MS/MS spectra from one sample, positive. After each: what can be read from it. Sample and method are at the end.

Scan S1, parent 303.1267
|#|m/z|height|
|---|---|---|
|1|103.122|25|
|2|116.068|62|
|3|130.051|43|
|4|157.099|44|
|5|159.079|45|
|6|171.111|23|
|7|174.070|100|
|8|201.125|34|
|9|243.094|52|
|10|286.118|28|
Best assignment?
Low-mass fragments fit 130.051 C5H8NO3+, 103.122 C5H15N2+. Eluted at 42 s.

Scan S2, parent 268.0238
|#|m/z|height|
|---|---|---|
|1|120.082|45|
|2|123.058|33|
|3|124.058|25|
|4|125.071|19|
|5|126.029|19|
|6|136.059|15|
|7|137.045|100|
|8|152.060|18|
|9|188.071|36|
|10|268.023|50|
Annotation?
No annotation. Eluted at 54 s.

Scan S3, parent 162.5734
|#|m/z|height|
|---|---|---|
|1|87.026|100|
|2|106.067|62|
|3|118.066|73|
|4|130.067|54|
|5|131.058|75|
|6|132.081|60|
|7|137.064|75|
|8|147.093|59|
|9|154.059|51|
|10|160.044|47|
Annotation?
Unassigned. Eluted at 156 s.

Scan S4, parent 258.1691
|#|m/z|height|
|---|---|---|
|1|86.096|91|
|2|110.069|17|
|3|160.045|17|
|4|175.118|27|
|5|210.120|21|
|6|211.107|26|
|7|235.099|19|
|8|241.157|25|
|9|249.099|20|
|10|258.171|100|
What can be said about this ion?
Best ion formula, uncertain: C13H24NO4+. A better scan would help confirm this. Some main peaks are unassigned, so the spectrum may be mixed. Eluted at 182 s.

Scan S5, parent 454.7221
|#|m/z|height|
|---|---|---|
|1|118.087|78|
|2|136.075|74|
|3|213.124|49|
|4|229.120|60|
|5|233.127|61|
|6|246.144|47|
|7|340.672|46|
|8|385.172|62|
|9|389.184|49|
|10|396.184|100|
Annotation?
Unassigned. Eluted at 164 s.

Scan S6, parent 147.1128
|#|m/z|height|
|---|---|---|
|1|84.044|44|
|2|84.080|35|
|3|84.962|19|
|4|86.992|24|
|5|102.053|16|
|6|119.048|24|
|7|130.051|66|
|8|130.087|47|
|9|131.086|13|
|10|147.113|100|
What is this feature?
Losses from the precursor: NH3 to 130.087. Fragment formulas: 130.087 C6H12NO2+, 84.044 C4H6NO+. The ion is C6H15N2O2+. Eluted at 30 s.

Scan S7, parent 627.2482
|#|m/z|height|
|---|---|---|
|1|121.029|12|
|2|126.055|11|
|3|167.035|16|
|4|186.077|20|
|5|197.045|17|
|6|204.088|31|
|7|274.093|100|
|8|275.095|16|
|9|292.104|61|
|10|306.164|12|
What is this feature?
Low-mass fragments fit 126.055 C6H8NO2+. Eluted at 104 s.

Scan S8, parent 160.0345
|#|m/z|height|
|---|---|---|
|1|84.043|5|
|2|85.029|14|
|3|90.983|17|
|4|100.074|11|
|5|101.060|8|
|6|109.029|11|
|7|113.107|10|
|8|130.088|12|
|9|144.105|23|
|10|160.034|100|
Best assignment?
No confident match or formula. Eluted at 18 s.

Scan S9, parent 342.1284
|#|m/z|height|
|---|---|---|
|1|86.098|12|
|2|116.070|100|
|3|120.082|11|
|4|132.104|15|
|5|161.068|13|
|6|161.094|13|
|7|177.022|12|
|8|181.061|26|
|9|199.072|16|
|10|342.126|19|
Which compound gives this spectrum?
Best ion formula, uncertain: C14H20N3O7+. A better scan would help confirm this. (p = 0.58). Eluted at 43 s.

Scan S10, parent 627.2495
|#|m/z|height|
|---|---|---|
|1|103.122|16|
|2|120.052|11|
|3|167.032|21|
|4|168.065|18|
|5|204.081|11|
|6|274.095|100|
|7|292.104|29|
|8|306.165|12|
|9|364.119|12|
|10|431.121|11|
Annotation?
Low-mass fragments fit 103.122 C5H15N2+. Eluted at 53 s.

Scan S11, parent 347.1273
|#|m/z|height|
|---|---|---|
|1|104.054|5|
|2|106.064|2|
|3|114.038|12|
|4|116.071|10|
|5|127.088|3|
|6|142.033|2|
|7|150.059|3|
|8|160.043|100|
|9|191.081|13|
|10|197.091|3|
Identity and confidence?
Low-mass fragments fit 116.071 C5H10NO2+. Candidate ion formulas, none certain: C14H23N2O6S+ 0.18. Eluted at 147 s.

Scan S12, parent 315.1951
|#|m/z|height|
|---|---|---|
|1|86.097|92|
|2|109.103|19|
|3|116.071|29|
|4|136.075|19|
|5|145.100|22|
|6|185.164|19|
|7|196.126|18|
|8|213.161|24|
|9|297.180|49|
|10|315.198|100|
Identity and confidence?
Low-mass fragments fit 86.097 C5H12N+. Possible markers: 86.097 (leucine or isoleucine immonium). Eluted at 185 s.

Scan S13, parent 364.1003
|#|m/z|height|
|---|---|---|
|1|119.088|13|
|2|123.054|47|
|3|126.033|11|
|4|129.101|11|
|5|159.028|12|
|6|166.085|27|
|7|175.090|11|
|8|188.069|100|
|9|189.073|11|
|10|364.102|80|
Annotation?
Losses from the precursor: C6H8O6 to 188.069. Eluted at 73 s.

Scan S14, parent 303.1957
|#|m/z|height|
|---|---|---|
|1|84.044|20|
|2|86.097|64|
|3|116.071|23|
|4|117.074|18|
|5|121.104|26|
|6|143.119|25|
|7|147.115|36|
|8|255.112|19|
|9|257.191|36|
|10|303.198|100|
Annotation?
Losses from the precursor: CH2O2 to 257.191. Low-mass fragments fit 86.097 C5H12N+, 84.044 C4H6NO+. Possible markers: 86.097 (leucine or isoleucine immonium), 84.044 (glutamate or glutamine fragment). Eluted at 184 s.

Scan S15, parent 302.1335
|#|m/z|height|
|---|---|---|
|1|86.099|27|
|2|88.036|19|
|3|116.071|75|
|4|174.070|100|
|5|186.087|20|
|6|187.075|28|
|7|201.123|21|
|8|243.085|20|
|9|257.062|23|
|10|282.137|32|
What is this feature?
Best ion formula, uncertain: C12H20N3O6+. A better scan would help confirm this. Eluted at 57 s.

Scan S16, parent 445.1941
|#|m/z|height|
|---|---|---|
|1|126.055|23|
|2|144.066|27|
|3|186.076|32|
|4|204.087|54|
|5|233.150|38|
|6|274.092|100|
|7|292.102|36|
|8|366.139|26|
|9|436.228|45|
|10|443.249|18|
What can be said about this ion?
Low-mass fragments fit 144.066 C6H10NO3+. Eluted at 112 s.

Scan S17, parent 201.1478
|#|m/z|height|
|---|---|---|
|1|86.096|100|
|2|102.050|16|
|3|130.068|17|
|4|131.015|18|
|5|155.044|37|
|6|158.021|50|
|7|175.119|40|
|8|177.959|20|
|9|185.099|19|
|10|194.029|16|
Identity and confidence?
Unassigned. Eluted at 41 s.

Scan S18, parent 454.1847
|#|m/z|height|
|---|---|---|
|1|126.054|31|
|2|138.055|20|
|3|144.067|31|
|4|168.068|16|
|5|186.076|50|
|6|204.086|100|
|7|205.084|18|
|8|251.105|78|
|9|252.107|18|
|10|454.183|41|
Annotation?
Losses from the precursor: C8H13NO5 to 251.105. Eluted at 63 s.

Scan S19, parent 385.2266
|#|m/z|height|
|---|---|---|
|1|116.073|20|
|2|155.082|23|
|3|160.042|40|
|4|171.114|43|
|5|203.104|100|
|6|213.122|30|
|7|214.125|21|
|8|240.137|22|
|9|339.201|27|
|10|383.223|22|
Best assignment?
Candidate ion formulas, none certain: C18H33N4O3S+ 0.09. Eluted at 181 s.

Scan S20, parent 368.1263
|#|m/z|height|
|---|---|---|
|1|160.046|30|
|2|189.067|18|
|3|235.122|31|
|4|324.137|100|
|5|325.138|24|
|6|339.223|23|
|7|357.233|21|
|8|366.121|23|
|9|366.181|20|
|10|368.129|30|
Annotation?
Losses from the precursor: CO2 to 324.137. Eluted at 80 s.

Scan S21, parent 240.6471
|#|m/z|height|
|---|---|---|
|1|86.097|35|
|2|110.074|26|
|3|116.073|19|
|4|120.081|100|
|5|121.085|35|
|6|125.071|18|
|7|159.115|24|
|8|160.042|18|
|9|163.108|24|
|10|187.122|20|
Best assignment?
Not annotated. Eluted at 150 s.

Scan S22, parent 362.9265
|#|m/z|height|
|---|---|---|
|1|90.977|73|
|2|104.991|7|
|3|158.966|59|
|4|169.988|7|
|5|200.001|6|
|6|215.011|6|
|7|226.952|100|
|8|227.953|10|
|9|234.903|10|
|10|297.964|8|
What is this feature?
Reads as inorganic or metal-containing ion. (p = 0.80). Eluted at 16 s.

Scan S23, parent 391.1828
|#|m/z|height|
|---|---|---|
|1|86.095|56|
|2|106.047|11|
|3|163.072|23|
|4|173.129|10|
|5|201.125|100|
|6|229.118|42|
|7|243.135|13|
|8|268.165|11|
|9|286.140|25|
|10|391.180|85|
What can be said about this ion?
Not annotated. Eluted at 98 s.

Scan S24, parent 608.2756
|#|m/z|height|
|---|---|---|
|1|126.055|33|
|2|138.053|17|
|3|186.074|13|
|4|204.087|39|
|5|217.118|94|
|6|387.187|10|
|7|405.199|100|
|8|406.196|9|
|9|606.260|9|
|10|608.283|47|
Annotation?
Losses from the precursor: C8H13NO5 to 405.199. Fragment formulas: 217.118 C9H17N2O4+, 204.087 C8H14NO5+. Best ion formula, uncertain: C24H42N5O13+. (p = 0.60). Eluted at 85 s.

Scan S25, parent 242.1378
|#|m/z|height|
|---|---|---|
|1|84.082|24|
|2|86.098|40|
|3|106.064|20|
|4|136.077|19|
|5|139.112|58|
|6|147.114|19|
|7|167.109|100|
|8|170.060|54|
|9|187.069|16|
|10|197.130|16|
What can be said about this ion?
Low-mass fragments fit 136.077 C8H10NO+, 84.082 C5H10N+. Possible markers: 136.077 (tyrosine immonium), 84.082 (lysine or pipecolate immonium). Eluted at 183 s.

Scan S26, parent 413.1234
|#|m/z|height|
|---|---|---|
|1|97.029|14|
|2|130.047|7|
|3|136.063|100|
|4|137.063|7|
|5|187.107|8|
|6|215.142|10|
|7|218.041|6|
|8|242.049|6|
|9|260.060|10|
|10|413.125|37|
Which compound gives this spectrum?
C15H21N6O6S+; most likely C15H20N6O6S as [M+H]+. No structure assigned. A better scan would help confirm this. (p = 0.92). Eluted at 105 s.
Ranked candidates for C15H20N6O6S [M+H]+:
- CC(=O)NC(CSCC1OC(n2cnc3c(N)ncnc32)C(O)C1O)C(=O)O (in silico) 0.19
- not listed 0.81

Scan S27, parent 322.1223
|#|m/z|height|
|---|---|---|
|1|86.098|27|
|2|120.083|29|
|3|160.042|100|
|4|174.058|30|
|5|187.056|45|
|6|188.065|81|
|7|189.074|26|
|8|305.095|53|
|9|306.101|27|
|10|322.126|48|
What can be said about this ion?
Unknown. Eluted at 173 s.

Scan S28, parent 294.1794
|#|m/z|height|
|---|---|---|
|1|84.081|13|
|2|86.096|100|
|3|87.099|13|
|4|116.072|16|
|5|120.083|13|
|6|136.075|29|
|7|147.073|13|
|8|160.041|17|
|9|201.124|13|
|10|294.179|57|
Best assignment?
Low-mass fragments fit 86.096 C5H12N+, 84.081 C5H10N+. Possible markers: 86.096 (leucine or isoleucine immonium). Eluted at 154 s.

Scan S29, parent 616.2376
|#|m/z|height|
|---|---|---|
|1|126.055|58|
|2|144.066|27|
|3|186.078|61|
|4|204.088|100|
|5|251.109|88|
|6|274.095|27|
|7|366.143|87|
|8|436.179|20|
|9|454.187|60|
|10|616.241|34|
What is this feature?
Losses from the precursor: C6H10O5 to 454.187. Low-mass fragments fit 144.066 C6H10NO3+, 126.055 C6H8NO2+. Eluted at 59 s.

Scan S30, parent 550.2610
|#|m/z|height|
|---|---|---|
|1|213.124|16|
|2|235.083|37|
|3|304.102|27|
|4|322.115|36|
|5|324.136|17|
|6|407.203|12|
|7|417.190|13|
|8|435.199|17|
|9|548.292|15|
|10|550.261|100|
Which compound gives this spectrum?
Unknown. Eluted at 131 s.

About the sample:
Source: Mus musculus
MS platform: maXis
Preparation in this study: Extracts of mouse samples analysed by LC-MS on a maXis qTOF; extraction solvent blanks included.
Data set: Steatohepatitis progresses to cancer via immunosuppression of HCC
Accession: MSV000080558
